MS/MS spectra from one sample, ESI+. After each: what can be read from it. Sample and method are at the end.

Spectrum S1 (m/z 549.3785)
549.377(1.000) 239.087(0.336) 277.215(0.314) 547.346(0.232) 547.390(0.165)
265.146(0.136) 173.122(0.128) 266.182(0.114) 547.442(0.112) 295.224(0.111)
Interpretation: Ion formula C30H54NaO7+; adduct and structure open. Another ion of the same compound would help confirm this. Eluted at 473 s.

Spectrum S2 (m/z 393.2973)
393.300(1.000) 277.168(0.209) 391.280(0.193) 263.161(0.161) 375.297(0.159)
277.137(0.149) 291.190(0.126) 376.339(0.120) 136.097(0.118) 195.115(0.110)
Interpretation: Tentative composition C24H41O4+. A better scan would help confirm this. Eluted at 473 s.

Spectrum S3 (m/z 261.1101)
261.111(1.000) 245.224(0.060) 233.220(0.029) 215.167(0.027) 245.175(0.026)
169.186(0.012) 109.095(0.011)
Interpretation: Tentative composition C13H18NaO4+. Another ion of the same compound would help confirm this. Eluted at 467 s.

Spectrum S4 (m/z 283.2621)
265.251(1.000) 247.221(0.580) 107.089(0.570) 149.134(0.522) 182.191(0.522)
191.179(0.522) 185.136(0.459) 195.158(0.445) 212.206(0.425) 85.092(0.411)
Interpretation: Tentative composition C18H35O2+. Eluted at 477 s.

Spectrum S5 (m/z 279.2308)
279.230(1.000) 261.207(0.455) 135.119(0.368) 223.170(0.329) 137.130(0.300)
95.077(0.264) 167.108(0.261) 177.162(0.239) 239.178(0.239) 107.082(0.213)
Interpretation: Tentative composition C18H31O2+. A better scan would help confirm this. Much of the strong signal is not assigned to this ion. Eluted at 477 s.

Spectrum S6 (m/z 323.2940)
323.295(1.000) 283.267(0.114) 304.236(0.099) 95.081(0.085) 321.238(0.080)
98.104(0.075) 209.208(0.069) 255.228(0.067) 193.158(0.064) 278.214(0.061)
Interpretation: Ion formula C21H39O2+; adduct and structure open. Another ion of the same compound would help confirm this. Eluted at 477 s.

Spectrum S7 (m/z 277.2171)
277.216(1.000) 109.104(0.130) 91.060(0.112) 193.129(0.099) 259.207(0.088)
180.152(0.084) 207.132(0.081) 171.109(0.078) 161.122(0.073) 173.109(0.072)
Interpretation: Tentative composition C18H29O2+. A better scan would help confirm this. Eluted at 468 s.

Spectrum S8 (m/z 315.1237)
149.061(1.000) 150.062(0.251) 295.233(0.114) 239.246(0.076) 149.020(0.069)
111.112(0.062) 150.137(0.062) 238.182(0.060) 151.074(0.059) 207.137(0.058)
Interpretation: [M+H]+ of C18H18O5, probably Diethylene glycol dibenzoate, O=C(OCCOCCOC(=O)c1ccccc1)c1ccccc1. A better scan would help confirm this. Estimated probability 0.87. Eluted at 468 s.
Structure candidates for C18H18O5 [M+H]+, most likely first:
- Diethylene glycol dibenzoate, O=C(OCCOCCOC(=O)c1ccccc1)c1ccccc1, p=87%
- other, p=13%
Peak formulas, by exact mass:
- 151.074: C9H11O2+ (piece *CCOC(=O)c1ccccc1)
- 149.061: C9H9O2+ (piece *CCOC(=O)c1ccccc1)

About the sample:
Organism: Homo sapiens
Instrument: maXis
Material: skin swab
Method: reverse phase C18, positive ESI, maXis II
Extract: 80% methanol
Treatment: decomposition of donor body outdoors
Clinical group: deceased
Title: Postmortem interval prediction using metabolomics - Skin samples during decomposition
